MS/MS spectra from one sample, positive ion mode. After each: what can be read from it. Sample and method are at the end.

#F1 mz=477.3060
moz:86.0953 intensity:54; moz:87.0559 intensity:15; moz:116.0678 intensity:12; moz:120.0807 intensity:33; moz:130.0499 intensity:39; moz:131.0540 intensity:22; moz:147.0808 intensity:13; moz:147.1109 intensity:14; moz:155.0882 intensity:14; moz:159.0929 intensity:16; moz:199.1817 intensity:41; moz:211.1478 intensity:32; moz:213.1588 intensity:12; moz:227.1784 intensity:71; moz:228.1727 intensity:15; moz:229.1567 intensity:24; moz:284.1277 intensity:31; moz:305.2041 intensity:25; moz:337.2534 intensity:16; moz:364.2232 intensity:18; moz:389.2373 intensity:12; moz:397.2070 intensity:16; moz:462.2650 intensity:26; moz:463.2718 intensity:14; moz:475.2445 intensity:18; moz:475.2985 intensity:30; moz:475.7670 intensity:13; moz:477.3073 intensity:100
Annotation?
Small ions: 130.0499 C5H8NO3+, 120.0807 C8H10N+, 87.0559 C3H7N2O+. Commonly read as 120.0807 (phenylalanine immonium), though other structures fit. It comes off at 218 s.

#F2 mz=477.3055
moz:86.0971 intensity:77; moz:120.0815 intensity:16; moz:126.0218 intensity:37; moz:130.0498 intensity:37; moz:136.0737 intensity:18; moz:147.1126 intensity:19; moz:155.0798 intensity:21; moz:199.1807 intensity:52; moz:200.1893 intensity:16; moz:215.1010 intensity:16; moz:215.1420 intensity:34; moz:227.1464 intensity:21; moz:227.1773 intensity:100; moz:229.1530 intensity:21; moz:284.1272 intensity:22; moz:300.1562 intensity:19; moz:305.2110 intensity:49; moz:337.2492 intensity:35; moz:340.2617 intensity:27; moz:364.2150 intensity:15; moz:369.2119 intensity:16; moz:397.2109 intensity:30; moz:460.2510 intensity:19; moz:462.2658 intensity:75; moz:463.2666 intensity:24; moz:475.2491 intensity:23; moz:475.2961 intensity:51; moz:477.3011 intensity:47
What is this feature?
Small ions: 147.1126 C6H15N2O2+, 130.0498 C5H8NO3+, 120.0815 C8H10N+, 86.0971 C5H12N+. Commonly read as 120.0815 (phenylalanine immonium), 86.0971 (leucine or isoleucine immonium), though other structures fit. It comes off at 219 s.

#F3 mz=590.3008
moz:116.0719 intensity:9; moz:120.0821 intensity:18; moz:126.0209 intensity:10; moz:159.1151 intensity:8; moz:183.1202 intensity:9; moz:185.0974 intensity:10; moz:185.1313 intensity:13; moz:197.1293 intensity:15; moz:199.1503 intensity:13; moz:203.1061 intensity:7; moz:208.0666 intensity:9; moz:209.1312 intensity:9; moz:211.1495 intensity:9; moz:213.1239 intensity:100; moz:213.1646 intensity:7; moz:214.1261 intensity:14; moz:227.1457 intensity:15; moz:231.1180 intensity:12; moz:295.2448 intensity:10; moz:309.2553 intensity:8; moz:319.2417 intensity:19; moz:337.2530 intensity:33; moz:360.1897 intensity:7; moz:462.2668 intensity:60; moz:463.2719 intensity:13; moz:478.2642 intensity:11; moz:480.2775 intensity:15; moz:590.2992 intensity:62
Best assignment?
C29H44N5O6S+; most likely C29H43N5O6S as [M+H]+. No structure assigned. Class: Polypeptides. This scan alone may not settle the call. Estimated probability 0.87. It comes off at 220 s.
Ranked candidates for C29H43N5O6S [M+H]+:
CSCCC(NC(=O)C(N)C(C)C)C(=O)NC(Cc1ccccc1)C(=O)N1CCCC1C(=O)N1CCCC1C(=O)O (in silico): 16%
other: 84%

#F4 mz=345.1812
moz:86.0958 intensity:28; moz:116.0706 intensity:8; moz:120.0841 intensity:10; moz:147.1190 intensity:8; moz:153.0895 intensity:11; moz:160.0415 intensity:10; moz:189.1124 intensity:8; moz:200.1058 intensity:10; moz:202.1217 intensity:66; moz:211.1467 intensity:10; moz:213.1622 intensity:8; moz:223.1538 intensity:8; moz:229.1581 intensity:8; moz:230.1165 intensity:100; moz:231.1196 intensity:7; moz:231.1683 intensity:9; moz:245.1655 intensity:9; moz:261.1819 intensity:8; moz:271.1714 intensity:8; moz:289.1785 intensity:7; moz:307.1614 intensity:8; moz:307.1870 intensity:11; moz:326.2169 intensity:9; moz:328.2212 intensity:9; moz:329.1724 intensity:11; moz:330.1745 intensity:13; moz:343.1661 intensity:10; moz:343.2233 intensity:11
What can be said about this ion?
Main product ions: 245.1655 C15H21N2O+, 230.1165 C14H16NO2+, 202.1217 C13H16NO+, 86.0958 C5H12N+. C19H25N2O4+; most likely C19H24N2O4 as [M+H]+. No structure assigned. Estimated probability 0.86. It comes off at 221 s.

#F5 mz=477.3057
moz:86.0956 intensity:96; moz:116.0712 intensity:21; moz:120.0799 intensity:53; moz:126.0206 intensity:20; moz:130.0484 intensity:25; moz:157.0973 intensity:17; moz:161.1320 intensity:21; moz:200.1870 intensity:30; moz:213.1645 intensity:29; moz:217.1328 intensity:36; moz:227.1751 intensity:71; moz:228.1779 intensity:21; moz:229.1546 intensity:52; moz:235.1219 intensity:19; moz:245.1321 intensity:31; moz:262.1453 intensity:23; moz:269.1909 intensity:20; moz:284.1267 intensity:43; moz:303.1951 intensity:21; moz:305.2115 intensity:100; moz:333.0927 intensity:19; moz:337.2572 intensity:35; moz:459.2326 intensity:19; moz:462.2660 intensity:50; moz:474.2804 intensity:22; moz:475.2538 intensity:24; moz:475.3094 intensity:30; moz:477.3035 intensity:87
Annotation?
Small ions: 161.1320 C12H17+, 157.0973 C7H13N2O2+, 120.0799 C8H10N+, 116.0712 C5H10NO2+, 86.0956 C5H12N+. Commonly read as 120.0799 (phenylalanine immonium), 86.0956 (leucine or isoleucine immonium), though other structures fit. It comes off at 221 s.

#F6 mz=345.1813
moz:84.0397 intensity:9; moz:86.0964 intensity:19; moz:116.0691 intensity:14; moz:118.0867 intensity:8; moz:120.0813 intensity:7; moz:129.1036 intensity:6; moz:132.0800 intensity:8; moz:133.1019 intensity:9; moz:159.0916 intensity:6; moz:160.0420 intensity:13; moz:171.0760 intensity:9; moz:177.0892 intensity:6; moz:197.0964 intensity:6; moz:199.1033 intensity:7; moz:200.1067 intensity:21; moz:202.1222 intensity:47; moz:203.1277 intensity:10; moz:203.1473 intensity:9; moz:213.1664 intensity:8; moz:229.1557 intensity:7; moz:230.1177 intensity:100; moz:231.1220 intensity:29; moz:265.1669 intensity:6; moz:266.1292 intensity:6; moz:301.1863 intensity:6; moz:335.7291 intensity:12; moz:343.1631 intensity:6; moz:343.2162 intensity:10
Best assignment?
Best ion formula, uncertain: C19H25N2O4+. Estimated probability 0.61. It comes off at 222 s.

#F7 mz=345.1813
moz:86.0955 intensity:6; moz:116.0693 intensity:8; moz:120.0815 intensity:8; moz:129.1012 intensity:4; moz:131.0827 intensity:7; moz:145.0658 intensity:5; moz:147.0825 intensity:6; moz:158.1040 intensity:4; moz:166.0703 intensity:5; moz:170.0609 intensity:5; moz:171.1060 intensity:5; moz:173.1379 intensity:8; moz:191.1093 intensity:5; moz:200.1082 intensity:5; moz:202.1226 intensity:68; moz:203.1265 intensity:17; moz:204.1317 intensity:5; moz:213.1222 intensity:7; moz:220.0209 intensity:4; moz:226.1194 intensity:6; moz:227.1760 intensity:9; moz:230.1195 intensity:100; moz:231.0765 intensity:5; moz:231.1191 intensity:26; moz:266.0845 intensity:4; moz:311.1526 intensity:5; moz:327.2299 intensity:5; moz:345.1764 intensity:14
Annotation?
Best ion formula, uncertain: C19H25N2O4+. It comes off at 223 s.

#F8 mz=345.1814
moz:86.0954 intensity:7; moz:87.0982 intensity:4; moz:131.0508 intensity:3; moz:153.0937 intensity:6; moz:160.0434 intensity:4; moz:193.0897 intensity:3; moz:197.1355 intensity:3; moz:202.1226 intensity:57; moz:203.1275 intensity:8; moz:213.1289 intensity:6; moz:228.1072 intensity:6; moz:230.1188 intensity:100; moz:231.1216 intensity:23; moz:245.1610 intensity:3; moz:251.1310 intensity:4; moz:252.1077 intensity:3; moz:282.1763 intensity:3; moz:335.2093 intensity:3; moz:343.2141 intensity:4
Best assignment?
C19H25N2O4+; most likely C19H24N2O4 as [M+H]+. No structure assigned. This scan alone may not settle the call. Estimated probability 0.78. It comes off at 224 s.

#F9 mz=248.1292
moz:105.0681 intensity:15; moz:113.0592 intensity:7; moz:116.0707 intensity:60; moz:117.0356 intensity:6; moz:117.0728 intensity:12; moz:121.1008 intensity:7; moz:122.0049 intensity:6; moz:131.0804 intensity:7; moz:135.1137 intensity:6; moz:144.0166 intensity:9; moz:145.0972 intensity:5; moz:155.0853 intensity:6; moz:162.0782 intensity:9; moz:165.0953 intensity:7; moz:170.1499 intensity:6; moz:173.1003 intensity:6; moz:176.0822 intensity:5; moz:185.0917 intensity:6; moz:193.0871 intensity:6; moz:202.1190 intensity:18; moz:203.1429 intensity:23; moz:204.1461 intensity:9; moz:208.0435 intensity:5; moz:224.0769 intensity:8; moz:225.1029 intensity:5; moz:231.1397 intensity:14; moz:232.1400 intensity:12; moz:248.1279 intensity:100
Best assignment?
Main product ions: 116.0707 C5H10NO2+, 113.0592 C6H9O2+. Best ion formula, uncertain: C14H18NO3+. It comes off at 225 s.

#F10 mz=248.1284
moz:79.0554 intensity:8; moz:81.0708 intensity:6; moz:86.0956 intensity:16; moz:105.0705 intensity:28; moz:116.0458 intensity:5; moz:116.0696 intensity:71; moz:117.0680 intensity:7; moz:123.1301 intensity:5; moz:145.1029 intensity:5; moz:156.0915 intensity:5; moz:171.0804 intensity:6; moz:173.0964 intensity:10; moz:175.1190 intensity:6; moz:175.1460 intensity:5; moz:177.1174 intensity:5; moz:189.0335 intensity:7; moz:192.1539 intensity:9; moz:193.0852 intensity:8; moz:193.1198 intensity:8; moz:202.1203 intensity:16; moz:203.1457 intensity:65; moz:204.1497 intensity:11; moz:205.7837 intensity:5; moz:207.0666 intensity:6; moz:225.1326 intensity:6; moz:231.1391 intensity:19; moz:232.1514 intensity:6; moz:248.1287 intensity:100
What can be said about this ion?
Assigned ions: 173.0964 C12H13O+, 116.0696 C5H10NO2+, 105.0705 C8H9+, 86.0956 C5H12N+. C14H18NO3+; most likely C14H17NO3 as [M+H]+. No structure assigned. It comes off at 226 s.

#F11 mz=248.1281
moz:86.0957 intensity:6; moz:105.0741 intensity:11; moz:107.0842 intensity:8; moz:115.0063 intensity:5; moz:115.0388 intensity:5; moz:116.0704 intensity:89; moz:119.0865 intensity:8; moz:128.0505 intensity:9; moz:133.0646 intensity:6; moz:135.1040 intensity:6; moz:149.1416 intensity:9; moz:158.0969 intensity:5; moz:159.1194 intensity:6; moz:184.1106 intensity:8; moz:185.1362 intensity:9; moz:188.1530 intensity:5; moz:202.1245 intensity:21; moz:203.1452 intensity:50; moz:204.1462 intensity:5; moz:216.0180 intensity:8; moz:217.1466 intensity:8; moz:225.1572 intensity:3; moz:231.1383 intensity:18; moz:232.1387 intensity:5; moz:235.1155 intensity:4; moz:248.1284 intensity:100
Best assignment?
C14H18NO3+; most likely C14H17NO3 as [M+H]+. No structure assigned. It comes off at 227 s.

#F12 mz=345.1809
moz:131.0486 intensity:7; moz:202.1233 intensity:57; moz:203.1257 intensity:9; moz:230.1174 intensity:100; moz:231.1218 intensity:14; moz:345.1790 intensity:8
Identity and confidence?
C19H25N2O4+; most likely C19H24N2O4 as [M+H]+. No structure assigned. Estimated probability 0.74. It comes off at 228 s.
Ranked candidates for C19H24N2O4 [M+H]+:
CC(C)C(NC(=O)C=Cc1ccccc1)C(=O)N1CCCC1C(=O)O: 16%
O=C(O)C1CCCN1C(=O)C1CCCN1C(=O)CCc1ccccc1 (in silico): 7%
other: 77%

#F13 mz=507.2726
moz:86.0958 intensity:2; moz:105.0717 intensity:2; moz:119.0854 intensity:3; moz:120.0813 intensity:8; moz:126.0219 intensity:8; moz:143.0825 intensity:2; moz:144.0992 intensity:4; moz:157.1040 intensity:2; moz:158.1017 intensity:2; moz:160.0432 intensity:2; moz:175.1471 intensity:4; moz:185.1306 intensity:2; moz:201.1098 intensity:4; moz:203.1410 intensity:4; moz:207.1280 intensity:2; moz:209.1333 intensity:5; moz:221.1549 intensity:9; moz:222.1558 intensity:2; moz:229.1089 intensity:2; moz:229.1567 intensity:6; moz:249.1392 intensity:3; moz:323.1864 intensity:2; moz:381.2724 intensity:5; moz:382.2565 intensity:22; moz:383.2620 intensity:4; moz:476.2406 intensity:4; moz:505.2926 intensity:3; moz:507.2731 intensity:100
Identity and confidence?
Small ions: 120.0813 C8H10N+, 119.0854 C9H11+, 86.0958 C5H12N+. Commonly read as 120.0813 (phenylalanine immonium), though other structures fit. It comes off at 228 s.

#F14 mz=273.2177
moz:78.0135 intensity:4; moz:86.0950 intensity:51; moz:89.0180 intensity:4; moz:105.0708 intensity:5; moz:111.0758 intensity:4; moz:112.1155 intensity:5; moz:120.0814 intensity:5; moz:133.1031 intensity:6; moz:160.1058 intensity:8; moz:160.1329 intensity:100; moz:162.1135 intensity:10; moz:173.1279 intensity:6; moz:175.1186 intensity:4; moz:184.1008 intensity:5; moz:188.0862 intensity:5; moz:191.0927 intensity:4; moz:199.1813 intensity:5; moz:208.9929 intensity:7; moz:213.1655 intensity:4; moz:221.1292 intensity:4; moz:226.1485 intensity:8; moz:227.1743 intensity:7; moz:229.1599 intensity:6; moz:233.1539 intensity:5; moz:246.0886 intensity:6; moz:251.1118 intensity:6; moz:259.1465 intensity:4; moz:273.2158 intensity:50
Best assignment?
C14H29N2O3+; most likely C14H28N2O3 as [M+H]+. No structure assigned. This scan alone may not settle the call. Estimated probability 0.79. It comes off at 228 s.

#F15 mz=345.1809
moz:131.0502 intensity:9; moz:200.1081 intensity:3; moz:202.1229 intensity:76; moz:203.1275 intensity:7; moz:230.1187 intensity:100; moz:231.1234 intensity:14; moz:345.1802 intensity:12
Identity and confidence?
Fragment formulas: 230.1187 C14H16NO2+, 202.1229 C13H16NO+. C19H25N2O4+; most likely C19H24N2O4 as [M+H]+. No structure assigned. Estimated probability 0.74. It comes off at 229 s.
Ranked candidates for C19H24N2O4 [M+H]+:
CC(C)C(NC(=O)C=Cc1ccccc1)C(=O)N1CCCC1C(=O)O: 16%
O=C(O)C1CCCN1C(=O)C1CCCN1C(=O)CCc1ccccc1 (in silico): 7%
other: 77%

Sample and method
Organism: Mus musculus
MS platform: maXis
Preparation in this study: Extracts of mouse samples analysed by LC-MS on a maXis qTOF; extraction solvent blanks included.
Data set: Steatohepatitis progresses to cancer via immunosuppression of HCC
